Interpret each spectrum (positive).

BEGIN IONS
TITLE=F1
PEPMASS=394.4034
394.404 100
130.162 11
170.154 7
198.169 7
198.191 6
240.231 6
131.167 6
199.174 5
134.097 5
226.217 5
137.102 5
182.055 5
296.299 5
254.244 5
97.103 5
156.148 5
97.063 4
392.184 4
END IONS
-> The ion is C26H52NO+. This scan alone may not settle the call. Observed at 8.9 min.

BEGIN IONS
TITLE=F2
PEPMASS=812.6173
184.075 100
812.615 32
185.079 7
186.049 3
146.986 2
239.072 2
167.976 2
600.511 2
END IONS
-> Ion C46H87NO8P+, likely [M+H]+ of C46H86NO8P; structure open. Estimated probability 0.76. Observed at 9.1 min.
Peak assignments: m/z 184.075 C12H10NO+; m/z 812.615 precursor

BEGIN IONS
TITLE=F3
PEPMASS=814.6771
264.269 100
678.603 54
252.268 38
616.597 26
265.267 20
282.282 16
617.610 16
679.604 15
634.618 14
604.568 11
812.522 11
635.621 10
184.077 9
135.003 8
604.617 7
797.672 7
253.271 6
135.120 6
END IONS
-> Probably HexCer 41:1;O3, C47H91NO9, as [M+H]+. Estimated probability 0.76. Observed at 10.4 min.
Peak assignments: m/z 252.268 C17H34N+; m/z 264.269 C18H34N+; m/z 604.568 C39H74NO3+; m/z 634.618 C41H80NO3+; m/z 678.603 C42H80NO5+

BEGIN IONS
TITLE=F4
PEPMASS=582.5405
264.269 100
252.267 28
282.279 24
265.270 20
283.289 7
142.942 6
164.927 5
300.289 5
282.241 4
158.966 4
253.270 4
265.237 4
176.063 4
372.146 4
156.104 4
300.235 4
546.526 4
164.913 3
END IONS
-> Formula candidates: C36H72NO4+ (49% of fragment height). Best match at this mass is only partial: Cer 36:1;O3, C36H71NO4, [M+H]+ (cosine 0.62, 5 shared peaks). Observed at 9.5 min.

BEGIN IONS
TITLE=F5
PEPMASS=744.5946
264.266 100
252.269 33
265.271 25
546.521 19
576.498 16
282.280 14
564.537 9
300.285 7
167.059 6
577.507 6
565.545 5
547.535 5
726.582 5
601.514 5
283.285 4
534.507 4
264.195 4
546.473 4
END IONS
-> A weak lead: HexCer 36:1;O3, C42H81NO9, [M+H]+. Estimated probability 0.57. Observed at 9.0 min.
Peak assignments: m/z 252.269 C17H34N+; m/z 264.266 C18H34N+; m/z 282.280 C18H36NO+; m/z 546.521 C36H68NO2+; m/z 564.537 C36H70NO3+; m/z 726.582 C42H80NO8+

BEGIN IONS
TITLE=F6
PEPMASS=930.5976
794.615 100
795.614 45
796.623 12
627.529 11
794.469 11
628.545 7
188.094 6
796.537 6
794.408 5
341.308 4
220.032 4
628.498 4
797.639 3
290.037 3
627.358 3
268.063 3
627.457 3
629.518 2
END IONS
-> Ion formula probably C49H89NO13P+. This scan alone may not settle the call. Estimated probability 0.82. Observed at 9.4 min.
Ranked candidates for C49H88NO13P [M+H]+: 0.30 CCCCCC=CCC=CCC=CCC=CCCCC(=O)OC(COC(=O)CCCCCCCCCCCCCCCCC)COP(=O)(O)OCCNCC1(O)OCC(O)C(O)C1O; 0.70 none of these
Peak assignments: m/z 628.545 C37H75NO4P+; m/z 794.615 C46H84NO9+

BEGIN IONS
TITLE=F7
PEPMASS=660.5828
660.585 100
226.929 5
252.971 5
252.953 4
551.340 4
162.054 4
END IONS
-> Ion formula probably C40H79NNaO4+. This scan alone may not settle the call. Observed at 10.8 min.

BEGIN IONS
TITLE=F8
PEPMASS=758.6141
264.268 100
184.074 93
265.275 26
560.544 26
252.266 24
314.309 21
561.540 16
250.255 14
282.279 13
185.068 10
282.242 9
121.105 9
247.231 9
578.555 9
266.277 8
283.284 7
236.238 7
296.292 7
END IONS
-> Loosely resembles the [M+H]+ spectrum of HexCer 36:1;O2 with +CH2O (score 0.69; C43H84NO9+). Observed at 9.2 min.

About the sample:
Source given for the study: animalia
MS platform: maXis
Preparation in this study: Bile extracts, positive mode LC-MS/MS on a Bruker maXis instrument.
Material: bile
Method: positive mode LC-MS/MS, maXis
Data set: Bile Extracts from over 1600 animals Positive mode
Tags: Bile Acids, Animals, Bile Salts
Repository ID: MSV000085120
